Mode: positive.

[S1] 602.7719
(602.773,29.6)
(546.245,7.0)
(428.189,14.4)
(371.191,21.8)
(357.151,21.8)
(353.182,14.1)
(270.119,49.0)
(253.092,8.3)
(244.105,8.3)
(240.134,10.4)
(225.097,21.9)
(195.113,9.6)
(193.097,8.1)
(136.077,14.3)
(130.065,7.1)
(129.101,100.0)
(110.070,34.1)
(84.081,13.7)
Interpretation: Low-mass fragments fit 130.065 C9H8N+, 110.070 C5H8N3+, 84.081 C5H10N+. Often a marker: 110.070 (histidine immonium); isomers are possible. Retention 172 s.

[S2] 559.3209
(559.320,100.0) <precursor>
(541.308,6.0) <C23H41N8O7+ (H2O lost)>
(472.295,5.8)
(454.273,3.3)
(426.286,4.9)
(358.210,5.9) <C20H28N3O3+>
(342.198,4.4)
(341.193,20.6) <C14H25N6O4+>
(324.167,5.3)
(313.196,3.1)
(299.169,2.7)
(219.132,3.2)
(211.118,33.6) <C9H15N4O2+>
(185.090,5.2)
(136.060,3.9) <C4H10NO4+>
(115.086,6.4) <C5H11N2O+>
(114.053,2.7)
(112.086,6.1) <C5H10N3+>
Interpretation: Likely formula C23H42N8O8 ([M+H]+, ion C23H43N8O8+). Retention 138 s.

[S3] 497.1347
(277.066,5.9)
(276.074,7.8)
(275.069,57.8)
(257.060,6.7) <C6H13N2O9+>
(247.074,44.0)
(229.064,18.9)
(189.030,17.8)
(179.048,25.0)
(172.059,43.5) <C7H10NO4+>
(170.026,11.5) <C7H8NO2S+>
(162.022,10.0) <C5H8NO3S+>
(149.041,6.6)
(148.039,79.6) <C8H6NO2+>
(145.059,7.4) <C5H9N2O3+>
(142.030,7.3)
(131.054,9.4)
(130.050,100.0) <C5H8NO3+>
(76.022,7.6) <C2H6NS+>
Interpretation: Likely formula C20H24N4O9S ([M+H]+, ion C20H25N4O9S+). Likely class: Carboxylic acids and derivatives. Retention 176 s.
Candidates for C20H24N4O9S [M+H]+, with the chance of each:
CC(=O)NC(CCC(=O)NC(CSC(=O)c1ccccc1NC=O)C(=O)NCC(=O)O)C(=O)O (in silico): 0.10
something else: 0.90

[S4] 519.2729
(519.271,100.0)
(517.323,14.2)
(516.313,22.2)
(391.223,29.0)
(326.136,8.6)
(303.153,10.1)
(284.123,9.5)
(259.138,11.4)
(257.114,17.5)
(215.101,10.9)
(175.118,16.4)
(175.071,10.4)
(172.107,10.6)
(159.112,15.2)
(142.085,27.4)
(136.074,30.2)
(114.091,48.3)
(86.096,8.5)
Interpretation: Low-mass fragments fit 172.107 C7H14N3O2+, 159.112 C7H15N2O2+, 114.091 C6H12NO+, 86.096 C5H12N+. Often a marker: 86.096 (leucine or isoleucine immonium); isomers are possible. Retention 175 s.

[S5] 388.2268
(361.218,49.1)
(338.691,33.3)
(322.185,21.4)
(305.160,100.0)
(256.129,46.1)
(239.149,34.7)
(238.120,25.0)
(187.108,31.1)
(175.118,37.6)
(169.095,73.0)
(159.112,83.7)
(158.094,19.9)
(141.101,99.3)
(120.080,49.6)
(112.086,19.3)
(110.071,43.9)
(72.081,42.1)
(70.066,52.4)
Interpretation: Low-mass fragments fit 159.112 C7H15N2O2+, 120.080 C8H10N+, 112.086 C5H10N3+, 72.081 C4H10N+. Often a marker: 120.080 (phenylalanine immonium); isomers are possible. Retention 184 s.

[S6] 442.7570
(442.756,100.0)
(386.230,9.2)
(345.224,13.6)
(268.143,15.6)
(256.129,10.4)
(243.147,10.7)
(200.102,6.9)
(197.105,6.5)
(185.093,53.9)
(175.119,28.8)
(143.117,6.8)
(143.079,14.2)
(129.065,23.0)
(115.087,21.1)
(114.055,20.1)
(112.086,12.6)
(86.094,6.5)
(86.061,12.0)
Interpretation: Low-mass fragments fit 114.055 C5H8NO2+, 112.086 C5H10N3+. Retention 148 s.

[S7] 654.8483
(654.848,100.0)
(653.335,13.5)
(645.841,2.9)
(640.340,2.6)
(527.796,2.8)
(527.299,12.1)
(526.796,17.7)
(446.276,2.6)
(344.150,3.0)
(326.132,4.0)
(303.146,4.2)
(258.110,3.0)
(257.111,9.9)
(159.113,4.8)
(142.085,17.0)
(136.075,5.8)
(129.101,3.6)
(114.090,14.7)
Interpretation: Low-mass fragments fit 136.075 C8H10NO+. Often a marker: 136.075 (tyrosine immonium); isomers are possible. Retention 201 s.

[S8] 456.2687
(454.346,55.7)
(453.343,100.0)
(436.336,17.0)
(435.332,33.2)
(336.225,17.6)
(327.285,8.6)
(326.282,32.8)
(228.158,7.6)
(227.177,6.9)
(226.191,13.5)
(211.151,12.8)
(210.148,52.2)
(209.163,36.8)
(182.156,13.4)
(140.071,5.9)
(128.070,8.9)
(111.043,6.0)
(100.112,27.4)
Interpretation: Low-mass fragments fit 140.071 C7H10NO2+, 100.112 C6H14N+. Retention 200 s.

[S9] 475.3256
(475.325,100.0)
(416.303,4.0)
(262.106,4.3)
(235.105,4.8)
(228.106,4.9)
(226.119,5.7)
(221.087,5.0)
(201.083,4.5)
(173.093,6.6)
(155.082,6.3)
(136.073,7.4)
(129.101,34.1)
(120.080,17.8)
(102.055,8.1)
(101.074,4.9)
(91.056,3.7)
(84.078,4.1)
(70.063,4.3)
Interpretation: Low-mass fragments fit 120.080 C8H10N+, 102.055 C4H8NO2+. Often a marker: 120.080 (phenylalanine immonium); isomers are possible. Retention 201 s.

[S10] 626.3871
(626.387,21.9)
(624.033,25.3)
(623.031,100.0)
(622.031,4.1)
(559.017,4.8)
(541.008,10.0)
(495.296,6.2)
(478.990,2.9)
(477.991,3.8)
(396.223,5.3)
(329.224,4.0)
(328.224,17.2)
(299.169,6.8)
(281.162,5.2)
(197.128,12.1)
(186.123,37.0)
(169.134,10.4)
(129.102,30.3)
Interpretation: Likely formula C29H51N7O8 ([M+H]+, ion C29H52N7O8+). Some main peaks are unassigned, so the spectrum may be mixed. Retention 184 s.

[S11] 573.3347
(573.336,100.0) <precursor>
(555.321,3.0) <C24H43N8O7+ (H2O lost)>
(514.286,1.9) <C23H40N5O8+ (CH5N3 lost)>
(454.281,1.9)
(437.248,2.4) <C20H33N6O5+>
(372.220,3.9) <C11H30N7O7+>
(341.193,11.7)
(324.166,5.4) <C14H22N5O4+>
(313.198,4.1)
(233.153,3.9) <C15H21O2+>
(225.171,2.7)
(212.123,4.0)
(211.118,31.3) <C9H15N4O2+>
(186.124,3.0)
(185.092,9.9) <C8H13N2O3+>
(115.086,5.3) <C5H11N2O+>
(114.055,2.2) <C5H8NO2+>
(112.085,3.0)
Interpretation: Likely formula C24H44N8O8 ([M+H]+, ion C24H45N8O8+). Retention 171 s.

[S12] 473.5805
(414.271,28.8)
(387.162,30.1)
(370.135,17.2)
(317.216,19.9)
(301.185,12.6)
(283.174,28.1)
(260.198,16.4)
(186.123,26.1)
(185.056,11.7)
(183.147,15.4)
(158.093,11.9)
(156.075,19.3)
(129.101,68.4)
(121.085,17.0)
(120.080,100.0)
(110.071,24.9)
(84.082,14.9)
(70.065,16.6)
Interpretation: Low-mass fragments fit 120.080 C8H10N+, 110.071 C5H8N3+, 70.065 C4H8N+. Often a marker: 120.080 (phenylalanine immonium), 110.071 (histidine immonium), 70.065 (proline immonium); isomers are possible. Retention 197 s.

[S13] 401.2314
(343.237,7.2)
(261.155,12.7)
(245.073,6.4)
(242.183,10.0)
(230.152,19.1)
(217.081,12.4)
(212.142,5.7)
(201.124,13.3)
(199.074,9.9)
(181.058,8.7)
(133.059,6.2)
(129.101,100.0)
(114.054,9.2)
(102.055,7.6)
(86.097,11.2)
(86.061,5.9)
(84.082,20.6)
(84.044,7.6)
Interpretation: Low-mass fragments fit 114.054 C5H8NO2+, 102.055 C4H8NO2+, 86.097 C5H12N+, 84.044 C4H6NO+. Retention 161 s.

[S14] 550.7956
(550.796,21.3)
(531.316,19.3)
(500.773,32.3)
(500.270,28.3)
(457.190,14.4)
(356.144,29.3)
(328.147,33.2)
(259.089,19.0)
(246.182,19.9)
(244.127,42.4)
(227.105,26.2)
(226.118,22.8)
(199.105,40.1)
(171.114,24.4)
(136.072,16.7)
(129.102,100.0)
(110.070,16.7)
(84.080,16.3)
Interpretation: Low-mass fragments fit 129.102 C6H13N2O+, 84.080 C5H10N+. Often a marker: 84.080 (lysine or pipecolate immonium); isomers are possible. Retention 195 s.

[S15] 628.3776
(628.377,100.0) <precursor>
(625.036,1.2)
(370.246,2.7)
(356.202,2.9)
(355.197,10.3) <C16H27N4O5+>
(274.186,2.1) <C11H24N5O3+>
(257.161,6.9) <C11H21N4O3+>
(243.116,3.7)
(242.148,2.1)
(242.113,34.8) <C10H16N3O4+>
(214.118,8.2) <C9H16N3O3+>
(185.164,1.6) <C10H21N2O+>
(175.119,11.0) <C6H15N4O2+>
(171.076,9.1) <C7H11N2O3+>
(158.090,2.3)
(142.098,1.7)
(114.055,1.3)
(86.096,1.8) <C5H12N+>
Interpretation: Likely formula C27H49N9O8 ([M+H]+, ion C27H50N9O8+). Likely class: Carboxylic acids and derivatives. Retention 182 s.

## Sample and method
Organism: Mus musculus
Mass spectrometer: impact
Preparation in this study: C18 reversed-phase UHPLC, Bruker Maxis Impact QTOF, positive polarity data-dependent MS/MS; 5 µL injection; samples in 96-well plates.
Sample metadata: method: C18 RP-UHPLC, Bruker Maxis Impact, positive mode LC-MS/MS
